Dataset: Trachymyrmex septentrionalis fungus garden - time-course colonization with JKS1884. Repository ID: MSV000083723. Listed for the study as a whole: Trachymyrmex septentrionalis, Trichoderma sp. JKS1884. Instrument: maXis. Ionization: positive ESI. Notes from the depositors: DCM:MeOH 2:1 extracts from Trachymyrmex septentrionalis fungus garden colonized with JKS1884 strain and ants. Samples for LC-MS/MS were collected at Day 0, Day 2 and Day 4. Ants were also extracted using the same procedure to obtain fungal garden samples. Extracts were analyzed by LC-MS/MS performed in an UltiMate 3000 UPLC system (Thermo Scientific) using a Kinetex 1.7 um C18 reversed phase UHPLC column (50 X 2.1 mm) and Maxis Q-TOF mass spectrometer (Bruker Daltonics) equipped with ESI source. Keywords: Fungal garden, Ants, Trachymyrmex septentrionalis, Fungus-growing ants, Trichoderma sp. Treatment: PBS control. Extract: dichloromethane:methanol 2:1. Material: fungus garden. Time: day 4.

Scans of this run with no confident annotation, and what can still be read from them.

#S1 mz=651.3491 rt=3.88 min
120.0887	16
183.1536	28
230.1232	19
231.1145	39	C13H15N2O2+
248.1381	67
249.1353	16
258.1275	16	C19H16N+
259.1084	12	C14H15N2O3+
263.1402	100	C14H19N2O3+
276.1337	63
371.2002	12
389.2161	33	C15H29N6O6+
390.2188	11
649.3139	13
Annotation: Likely formula C34H46N6O7 ([M+H]+, ion C34H47N6O7+). Likely class: Polypeptides. A better scan would help confirm this. Confidence 0.88.

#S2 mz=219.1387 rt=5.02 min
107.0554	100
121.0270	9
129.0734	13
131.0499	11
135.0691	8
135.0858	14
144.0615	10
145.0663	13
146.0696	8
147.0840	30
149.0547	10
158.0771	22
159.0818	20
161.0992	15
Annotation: Ion formula probably C14H19O2+. Another ion of the same compound would help confirm this. Much of the strong signal is not assigned to this ion.

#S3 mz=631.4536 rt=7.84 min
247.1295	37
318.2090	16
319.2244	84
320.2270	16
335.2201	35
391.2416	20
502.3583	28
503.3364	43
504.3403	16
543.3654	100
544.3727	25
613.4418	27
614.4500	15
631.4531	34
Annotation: Formula candidates: C33H63N2O9+, score 0.10. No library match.

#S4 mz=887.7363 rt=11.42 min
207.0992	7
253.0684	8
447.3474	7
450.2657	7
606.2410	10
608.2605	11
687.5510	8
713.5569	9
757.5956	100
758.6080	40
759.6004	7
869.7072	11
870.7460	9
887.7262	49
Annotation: Ion formula probably C55H99O8+. Another ion of the same compound would help confirm this.

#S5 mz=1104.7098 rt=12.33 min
120.0873	6
216.9196	7
226.9509	23
242.9283	7
265.2483	10
297.1521	7
664.6159	7
665.6232	9
680.6517	12
681.6512	7
682.5128	7	C35H72NO11+
682.6369	100	C42H84NO5+
683.6381	54
684.6423	11
Annotation: Tentatively MIPC-D (C24), CCCCCCCCCCCCCCCCCCCCCC(O)C(O)C(=O)NC(COP(=O)(O)OC1C(O)C(O)C(O)C(O)C1OC1OC(CO)C(O)C(O)C1O)C(O)C(O)CCCCCCCCCCCCCC or a related isomer (C54H106NO19P, [M+H]+). A better scan would help confirm this. Confidence 0.51.
Ranked candidates for C54H106NO19P [M+H]+: MIPC-D (C24), CCCCCCCCCCCCCCCCCCCCCC(O)C(O)C(=O)NC(COP(=O)(O)OC1C(O)C(O)C(O)C(O)C1OC1OC(CO)C(O)C(O)C1O)C(O)C(O)CCCCCCCCCCCCCC, p=0.17; not listed, p=0.83
